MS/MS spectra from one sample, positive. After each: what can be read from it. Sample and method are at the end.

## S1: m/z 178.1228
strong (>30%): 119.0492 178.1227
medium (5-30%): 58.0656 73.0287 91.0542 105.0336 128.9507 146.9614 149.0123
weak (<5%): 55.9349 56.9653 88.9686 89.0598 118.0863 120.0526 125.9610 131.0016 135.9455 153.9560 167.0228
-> Tentatively trimethyl(phenacyl)azanium, C[N+](C)(C)CC(=O)c1ccccc1 or a related isomer (C11H16NO, [M]+). tR 0.2 min.
Peak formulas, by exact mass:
m/z 178.1227 C11H16NO+ (precursor)
m/z 119.0492 C8H7O+
m/z 105.0336 C7H5O+
m/z 91.0542 C7H7+
m/z 58.0656 C3H8N+
Ranked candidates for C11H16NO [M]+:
0.26 trimethyl(phenacyl)azanium, C[N+](C)(C)CC(=O)c1ccccc1
0.74 not listed

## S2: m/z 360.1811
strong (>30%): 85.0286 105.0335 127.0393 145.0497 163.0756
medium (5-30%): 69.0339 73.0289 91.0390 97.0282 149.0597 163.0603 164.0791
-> Tentatively Di(propylene glycol) dibenzoate, CC(COCC(C)OC(=O)c1ccccc1)OC(=O)c1ccccc1 or a related isomer (C20H22O5, [M+NH4]+). Class: Benzene and substituted derivatives. tR 0.3 min.
Peak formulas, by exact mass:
m/z 163.0756 C10H11O2+
m/z 163.0603 C6H11O5+
m/z 149.0597 C9H9O2+
m/z 145.0497 C6H9O4+
m/z 127.0393 C6H7O3+
m/z 105.0335 C7H5O+
m/z 97.0282 C5H5O2+
m/z 91.0390 C3H7O3+
m/z 85.0286 C4H5O2+
m/z 73.0289 C3H5O2+
m/z 69.0339 C4H5O+
Ranked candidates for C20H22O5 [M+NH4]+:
0.32 Di(propylene glycol) dibenzoate, CC(COCC(C)OC(=O)c1ccccc1)OC(=O)c1ccccc1
0.17 2-(2-benzoyloxypropoxy)propyl benzoate, CC(COC(=O)c1ccccc1)OCC(C)OC(=O)c1ccccc1
0.09 2-(1-benzoyloxypropan-2-yloxy)propyl benzoate, CC(COC(=O)c1ccccc1)OC(C)COC(=O)c1ccccc1
0.05 3-(3-benzoyloxypropoxy)propyl benzoate, O=C(OCCCOCCCOC(=O)c1ccccc1)c1ccccc1
0.37 not listed

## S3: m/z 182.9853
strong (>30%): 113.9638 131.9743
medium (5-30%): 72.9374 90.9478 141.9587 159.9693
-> Reads as inorganic or metal-containing ion. tR 0.3 min.

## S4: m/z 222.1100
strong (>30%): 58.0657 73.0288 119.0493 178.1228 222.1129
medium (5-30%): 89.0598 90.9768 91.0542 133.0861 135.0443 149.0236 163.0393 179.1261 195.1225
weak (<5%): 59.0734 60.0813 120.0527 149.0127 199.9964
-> Ion C12H16NO3+, likely [M+H]+ of C12H15NO3; structure open. tR 0.3 min.
Peak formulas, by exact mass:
m/z 222.1129 C12H16NO3+ (precursor)
m/z 178.1228 C11H16NO+
m/z 163.0393 C9H7O3+
m/z 149.0236 C8H5O3+
m/z 135.0443 C8H7O2+
m/z 119.0493 C8H7O+
m/z 91.0542 C7H7+
m/z 73.0288 C3H5O2+
m/z 60.0813 C3H10N+
m/z 58.0657 C3H8N+

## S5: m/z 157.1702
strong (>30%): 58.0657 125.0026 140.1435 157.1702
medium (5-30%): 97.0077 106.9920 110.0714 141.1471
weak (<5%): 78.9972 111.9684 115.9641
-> Tentatively 4-Amino-2,2,6,6-tetramethylpyridine, CC1(C)CC(N)CC(C)(C)N1 or a related isomer (C9H20N2, [M+H]+). tR 0.3 min.
Peak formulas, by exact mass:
m/z 157.1702 C9H21N2+ (precursor)
m/z 140.1435 C9H18N+
m/z 58.0657 C3H8N+
Ranked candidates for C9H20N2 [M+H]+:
0.49 4-Amino-2,2,6,6-tetramethylpyridine, CC1(C)CC(N)CC(C)(C)N1
0.51 not listed

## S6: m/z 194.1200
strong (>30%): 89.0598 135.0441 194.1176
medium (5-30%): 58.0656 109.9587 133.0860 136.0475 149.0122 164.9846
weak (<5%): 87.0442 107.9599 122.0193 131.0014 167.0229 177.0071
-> By mass alone: 89.0598 C4H9O2+, 58.0656 C3H8N+. Commonly read as 89.0598 (polyethylene glycol unit), though other structures fit. tR 0.3 min.

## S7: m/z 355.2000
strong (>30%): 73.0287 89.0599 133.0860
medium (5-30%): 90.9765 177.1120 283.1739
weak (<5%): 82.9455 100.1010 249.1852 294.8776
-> By mass alone: 89.0599 C4H9O2+, 73.0287 C3H5O2+. Commonly read as 89.0599 (polyethylene glycol unit), though other structures fit. tR 0.3 min.

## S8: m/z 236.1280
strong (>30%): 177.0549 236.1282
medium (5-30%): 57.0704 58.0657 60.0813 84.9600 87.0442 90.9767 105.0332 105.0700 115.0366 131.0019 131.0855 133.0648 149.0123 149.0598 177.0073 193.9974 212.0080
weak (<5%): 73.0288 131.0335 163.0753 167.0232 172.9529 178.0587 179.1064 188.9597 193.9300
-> Best ion formula, uncertain: C13H18NO3+. The call may need more than this one scan. tR 0.3 min.
Peak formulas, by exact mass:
m/z 236.1282 C13H18NO3+ (precursor)
m/z 179.1064 C11H15O2+
m/z 177.0549 C10H9O3+
m/z 163.0753 C10H11O2+
m/z 149.0598 C9H9O2+
m/z 133.0648 C9H9O+
m/z 131.0855 C10H11+
m/z 105.0700 C8H9+
m/z 105.0332 C7H5O+
m/z 87.0442 C4H7O2+
m/z 73.0288 C3H5O2+
m/z 60.0813 C3H10N+
m/z 58.0657 C3H8N+
m/z 57.0704 C4H9+

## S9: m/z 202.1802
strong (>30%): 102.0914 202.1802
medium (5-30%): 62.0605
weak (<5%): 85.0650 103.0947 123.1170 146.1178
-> [M+H]+ of C11H23NO2, probably 4-Hydroxy-1-(2-hydroxyethyl)-2,2,6,6-tetramethylpiperidine, CC1(C)CC(O)CC(C)(C)N1CCO. Class: Piperidines. tR 0.3 min.
Peak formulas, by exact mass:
m/z 202.1802 C11H24NO2+ (precursor)
m/z 146.1178 C7H16NO2+
m/z 123.1170 C9H15+
m/z 102.0914 C5H12NO+
m/z 85.0650 C5H9O+
m/z 62.0605 C2H8NO+
Ranked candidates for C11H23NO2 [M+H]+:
0.78 4-Hydroxy-1-(2-hydroxyethyl)-2,2,6,6-tetramethylpiperidine, CC1(C)CC(O)CC(C)(C)N1CCO
0.04 1-(2-hydroxyethyl)-2,2,5,6-tetramethylpiperidin-4-ol, CC1C(O)CC(C)(C)N(CCO)C1C
0.04 1-(2-hydroxyethyl)-2,2,5,5-tetramethylpiperidin-4-ol, CC1(C)CN(CCO)C(C)(C)CC1O
0.14 not listed

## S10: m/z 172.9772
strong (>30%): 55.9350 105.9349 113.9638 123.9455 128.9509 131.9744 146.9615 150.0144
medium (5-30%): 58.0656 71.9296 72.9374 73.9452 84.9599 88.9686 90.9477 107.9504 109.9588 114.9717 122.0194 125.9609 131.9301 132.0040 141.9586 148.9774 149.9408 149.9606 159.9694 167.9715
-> Reads as inorganic or metal-containing ion. tR 0.3 min.

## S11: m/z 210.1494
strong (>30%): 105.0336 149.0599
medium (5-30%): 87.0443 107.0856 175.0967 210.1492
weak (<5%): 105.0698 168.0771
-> Composition C12H20NO2+; not identified further. A better scan would help confirm this. tR 0.3 min.

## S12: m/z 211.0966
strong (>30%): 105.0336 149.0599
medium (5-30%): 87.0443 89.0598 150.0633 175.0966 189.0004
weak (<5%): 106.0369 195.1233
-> Tentatively 2-(2-Hydroxyethoxy)ethyl benzoate, O=C(OCCOCCO)c1ccccc1 or a related isomer (C11H14O4, [M+H]+). Class: Benzene and substituted derivatives. tR 0.3 min.
Peak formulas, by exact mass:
m/z 149.0599 C9H9O2+
m/z 105.0336 C7H5O+
m/z 89.0598 C4H9O2+
m/z 87.0443 C4H7O2+
Ranked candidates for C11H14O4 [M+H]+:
0.43 2-(2-Hydroxyethoxy)ethyl benzoate, O=C(OCCOCCO)c1ccccc1
0.57 not listed

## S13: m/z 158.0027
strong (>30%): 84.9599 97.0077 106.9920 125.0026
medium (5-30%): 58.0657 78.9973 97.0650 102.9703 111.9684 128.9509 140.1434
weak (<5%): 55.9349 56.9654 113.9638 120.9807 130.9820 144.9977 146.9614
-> Not annotated. tR 0.3 min.

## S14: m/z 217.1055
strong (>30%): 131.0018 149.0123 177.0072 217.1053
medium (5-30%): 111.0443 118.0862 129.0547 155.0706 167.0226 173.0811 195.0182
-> Best ion formula, uncertain: C9H14N4NaO+. A better scan would help confirm this. Some main peaks are unassigned, so the spectrum may be mixed. tR 0.3 min.

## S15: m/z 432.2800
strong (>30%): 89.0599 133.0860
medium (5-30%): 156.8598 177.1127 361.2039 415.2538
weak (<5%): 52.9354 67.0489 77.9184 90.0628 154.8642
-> [M+NH4]+ of C18H38O10, probably Nonaethylene glycol, OCCOCCOCCOCCOCCOCCOCCOCCOCCO. Class: Organooxygen compounds. tR 0.3 min.
Peak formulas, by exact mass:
m/z 415.2538 C18H39O10+
m/z 177.1127 C8H17O4+
m/z 133.0860 C6H13O3+
m/z 89.0599 C4H9O2+
Ranked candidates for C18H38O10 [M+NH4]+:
0.86 Nonaethylene glycol, OCCOCCOCCOCCOCCOCCOCCOCCOCCO
0.14 not listed

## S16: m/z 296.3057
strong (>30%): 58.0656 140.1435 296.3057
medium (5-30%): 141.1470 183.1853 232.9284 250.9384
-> Best ion formula, uncertain: C18H38N3+. tR 0.3 min.
Peak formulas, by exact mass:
m/z 296.3057 C18H38N3+ (precursor)
m/z 183.1853 C11H23N2+
m/z 140.1435 C9H18N+
m/z 58.0656 C3H8N+

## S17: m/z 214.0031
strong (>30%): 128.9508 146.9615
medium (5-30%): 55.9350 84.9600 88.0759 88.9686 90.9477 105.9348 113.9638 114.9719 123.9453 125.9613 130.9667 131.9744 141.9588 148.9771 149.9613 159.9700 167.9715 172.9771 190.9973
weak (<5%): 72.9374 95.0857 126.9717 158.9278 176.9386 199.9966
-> Reads as inorganic or metal-containing ion. tR 0.3 min.

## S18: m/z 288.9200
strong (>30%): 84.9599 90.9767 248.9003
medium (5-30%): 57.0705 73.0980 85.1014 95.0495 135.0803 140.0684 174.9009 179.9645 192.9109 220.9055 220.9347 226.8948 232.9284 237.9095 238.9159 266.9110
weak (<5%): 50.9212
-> Reads as inorganic or metal-containing ion. tR 0.3 min.

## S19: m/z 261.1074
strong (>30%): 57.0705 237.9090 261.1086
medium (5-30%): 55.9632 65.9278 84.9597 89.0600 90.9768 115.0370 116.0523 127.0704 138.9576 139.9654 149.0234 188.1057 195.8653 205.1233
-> By mass alone: 89.0600 C4H9O2+, 57.0705 C4H9+. Commonly read as 89.0600 (polyethylene glycol unit), though other structures fit. tR 0.4 min.

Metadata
Mass spectrometer: Q Exactive
Study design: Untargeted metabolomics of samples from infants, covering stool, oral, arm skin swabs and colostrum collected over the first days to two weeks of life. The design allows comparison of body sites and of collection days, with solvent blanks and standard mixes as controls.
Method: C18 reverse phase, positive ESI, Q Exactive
Run type: blank
Accession: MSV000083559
